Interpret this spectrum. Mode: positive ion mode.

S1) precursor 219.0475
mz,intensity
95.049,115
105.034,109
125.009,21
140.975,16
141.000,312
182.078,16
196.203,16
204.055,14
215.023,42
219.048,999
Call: Tentatively Diphenylsulfone, O=S(=O)(c1ccccc1)c1ccccc1 (C12H10O2S, [M+H]+). Likely class: Benzene and substituted derivatives. Confidence 0.61. Retention time: 254 s.
Candidates for C12H10O2S [M+H]+, with the chance of each: Diphenylsulfone, O=S(=O)(c1ccccc1)c1ccccc1, p=0.61 | (4-methoxythiophen-2-yl)-phenylmethanone, COc1csc(C(=O)c2ccccc2)c1, p=0.07 | (3-methoxythiophen-2-yl)-phenylmethanone, COc1ccsc1C(=O)c1ccccc1, p=0.05 | not listed, p=0.27
Annotated peaks: m/z 95.049 C6H7O+ | m/z 141.000 C6H5O2S+ | m/z 219.048 precursor

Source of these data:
Instrument: maXis
Sample metadata: run type: blank
Project: Danone fermentation study
